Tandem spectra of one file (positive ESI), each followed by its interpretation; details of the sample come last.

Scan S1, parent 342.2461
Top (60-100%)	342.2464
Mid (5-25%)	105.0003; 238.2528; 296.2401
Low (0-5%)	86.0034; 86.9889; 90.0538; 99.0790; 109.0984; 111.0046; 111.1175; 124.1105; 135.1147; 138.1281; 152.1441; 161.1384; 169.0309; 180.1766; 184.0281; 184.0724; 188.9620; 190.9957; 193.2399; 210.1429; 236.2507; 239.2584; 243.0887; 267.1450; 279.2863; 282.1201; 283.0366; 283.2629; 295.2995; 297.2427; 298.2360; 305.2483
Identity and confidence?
Ion formula probably C19H36NO2S+. Elutes at 10.4 min.
Annotated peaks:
105.0003: C3H5O2S+
111.1175: C8H15+
138.1281: C9H16N+
152.1441: C10H18N+ (C9H18O2S lost)
169.0309: C8H9O2S+ (C11H27N lost)
238.2528: C16H32N+ (C3H4O2S lost)
283.2629: C18H35O2+ (CHNS lost)
296.2401: C18H34NS+ (CH2O2 lost)
342.2464: precursor

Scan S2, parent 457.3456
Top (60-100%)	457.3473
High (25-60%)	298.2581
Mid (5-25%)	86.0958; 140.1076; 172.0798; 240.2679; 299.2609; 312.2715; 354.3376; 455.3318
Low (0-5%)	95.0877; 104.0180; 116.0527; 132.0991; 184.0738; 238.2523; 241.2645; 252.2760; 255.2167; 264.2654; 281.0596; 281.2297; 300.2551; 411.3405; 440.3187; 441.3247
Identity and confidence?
C25H49N2O3S+; most likely C25H48N2O3S as [M+H]+. No structure assigned. Likely class: Carboxylic acids and derivatives. Elutes at 11.3 min.
Annotated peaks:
86.0958: C5H12N+
116.0527: C5H10NS+
140.1076: C8H14NO+
172.0798: C8H14NOS+
238.2523: C16H32N+
240.2679: C16H34N+
241.2645: C15H33N2+
281.2297: C18H33S+ (C7H16N2O3 lost)
312.2715: C19H38NS+ (C6H11NO3 lost)
354.3376: C22H44NO2+ (C3H5NOS lost)
411.3405: C24H47N2OS+ (CH2O2 lost)
440.3187: C25H46NO3S+ (NH3 lost)
457.3473: precursor

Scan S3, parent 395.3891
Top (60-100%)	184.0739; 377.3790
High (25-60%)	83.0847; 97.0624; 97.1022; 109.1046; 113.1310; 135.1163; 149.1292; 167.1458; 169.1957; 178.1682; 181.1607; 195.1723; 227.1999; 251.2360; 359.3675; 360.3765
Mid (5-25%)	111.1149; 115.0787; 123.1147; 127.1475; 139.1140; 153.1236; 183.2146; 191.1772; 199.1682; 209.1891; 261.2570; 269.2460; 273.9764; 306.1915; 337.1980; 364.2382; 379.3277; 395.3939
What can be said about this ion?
Precursor loses H2O to 377.3790, 2 H2O to 359.3675. Fragments with one fitting formula: 169.1957 C12H25+, 135.1163 C10H15+. Elutes at 12.0 min.

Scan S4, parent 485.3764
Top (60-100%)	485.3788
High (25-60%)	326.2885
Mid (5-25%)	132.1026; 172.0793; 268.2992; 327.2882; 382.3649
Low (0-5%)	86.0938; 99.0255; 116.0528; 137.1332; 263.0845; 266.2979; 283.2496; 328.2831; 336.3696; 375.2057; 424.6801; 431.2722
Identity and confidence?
C27H53N2O3S+; most likely C27H52N2O3S as [M+H]+. No structure assigned. Likely class: Carboxylic acids and derivatives. Elutes at 12.1 min.
Annotated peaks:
99.0255: C5H7S+
116.0528: C5H10NS+
132.1026: C6H14NO2+
137.1332: C10H17+
172.0793: C8H14NOS+
268.2992: C18H38N+
326.2885: C20H40NS+ (C7H13NO3 lost)
327.2882: C20H39O3+ (C7H14N2S lost)
485.3788: precursor

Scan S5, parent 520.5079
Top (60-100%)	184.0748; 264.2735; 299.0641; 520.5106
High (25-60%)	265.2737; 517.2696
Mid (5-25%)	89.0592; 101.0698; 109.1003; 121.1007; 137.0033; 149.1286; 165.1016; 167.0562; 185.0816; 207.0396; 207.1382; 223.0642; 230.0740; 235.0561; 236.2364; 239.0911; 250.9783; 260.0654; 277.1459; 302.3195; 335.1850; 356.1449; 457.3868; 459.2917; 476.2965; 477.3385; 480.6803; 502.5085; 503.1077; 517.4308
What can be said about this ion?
Fragments with one fitting formula: 167.0562 C6H7N4O2+, 149.1286 C6H17N2O2+, 121.1007 C9H13+, 89.0592 C4H9O2+. Elutes at 13.9 min.

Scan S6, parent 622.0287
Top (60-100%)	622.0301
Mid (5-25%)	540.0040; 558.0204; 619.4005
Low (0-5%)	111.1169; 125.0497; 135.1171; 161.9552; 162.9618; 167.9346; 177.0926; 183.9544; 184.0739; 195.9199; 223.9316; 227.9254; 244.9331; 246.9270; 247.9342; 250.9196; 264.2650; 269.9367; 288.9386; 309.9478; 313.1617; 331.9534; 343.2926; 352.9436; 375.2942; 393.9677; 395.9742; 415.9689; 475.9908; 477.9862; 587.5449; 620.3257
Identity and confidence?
Fragments with one fitting formula: 135.1171 C10H15+, 111.1169 C8H15+. Elutes at 14.0 min.

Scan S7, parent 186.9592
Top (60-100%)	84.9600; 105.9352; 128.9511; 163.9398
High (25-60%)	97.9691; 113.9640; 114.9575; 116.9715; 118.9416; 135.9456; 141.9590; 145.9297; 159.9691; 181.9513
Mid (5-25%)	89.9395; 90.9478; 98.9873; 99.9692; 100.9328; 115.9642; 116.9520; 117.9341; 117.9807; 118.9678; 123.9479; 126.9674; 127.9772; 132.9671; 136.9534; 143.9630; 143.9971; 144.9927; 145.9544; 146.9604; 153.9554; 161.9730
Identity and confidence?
Reads as inorganic or metal-containing ion. Elutes at 15.0 min.

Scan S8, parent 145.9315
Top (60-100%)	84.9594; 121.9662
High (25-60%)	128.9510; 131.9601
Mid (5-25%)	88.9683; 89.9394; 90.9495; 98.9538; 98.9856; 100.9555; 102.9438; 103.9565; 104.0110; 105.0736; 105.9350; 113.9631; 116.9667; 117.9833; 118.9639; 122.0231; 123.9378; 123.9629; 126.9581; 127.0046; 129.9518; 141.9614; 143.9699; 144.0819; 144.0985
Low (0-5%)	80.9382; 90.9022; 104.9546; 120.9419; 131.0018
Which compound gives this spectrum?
Reads as inorganic or metal-containing ion. Elutes at 15.0 min.

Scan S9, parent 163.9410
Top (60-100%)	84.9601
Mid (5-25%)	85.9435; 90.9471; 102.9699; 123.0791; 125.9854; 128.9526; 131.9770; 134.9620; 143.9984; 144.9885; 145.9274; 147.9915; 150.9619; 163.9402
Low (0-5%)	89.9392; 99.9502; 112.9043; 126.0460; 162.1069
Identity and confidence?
Reads as inorganic or metal-containing ion. Elutes at 15.0 min.

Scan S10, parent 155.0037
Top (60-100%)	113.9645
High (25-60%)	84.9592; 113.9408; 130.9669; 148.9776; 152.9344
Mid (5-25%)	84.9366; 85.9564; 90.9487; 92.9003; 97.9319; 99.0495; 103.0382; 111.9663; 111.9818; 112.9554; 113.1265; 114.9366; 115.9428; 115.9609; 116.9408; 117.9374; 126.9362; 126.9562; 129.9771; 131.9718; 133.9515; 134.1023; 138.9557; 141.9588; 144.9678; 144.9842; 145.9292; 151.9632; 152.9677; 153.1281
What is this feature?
Reads as inorganic or metal-containing ion. Elutes at 15.0 min.

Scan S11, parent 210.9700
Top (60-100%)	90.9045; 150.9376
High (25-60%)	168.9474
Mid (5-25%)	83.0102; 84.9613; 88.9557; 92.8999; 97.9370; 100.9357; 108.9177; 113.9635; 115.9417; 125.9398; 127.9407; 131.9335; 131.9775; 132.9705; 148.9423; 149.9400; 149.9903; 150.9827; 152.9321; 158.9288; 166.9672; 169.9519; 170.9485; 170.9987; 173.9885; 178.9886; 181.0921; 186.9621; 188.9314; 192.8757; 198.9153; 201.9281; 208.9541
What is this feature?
Reads as inorganic or metal-containing ion. Elutes at 15.0 min.

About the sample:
Organism: Homo sapiens
MS platform: maXis 4G
Preparation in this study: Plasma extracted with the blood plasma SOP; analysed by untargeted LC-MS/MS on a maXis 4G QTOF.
Material: blood plasma
Clinical group: healthy
Project: Nobel twin study blood plasma
Tags: blood, serum, twins, NAFLD, Cirrhosis
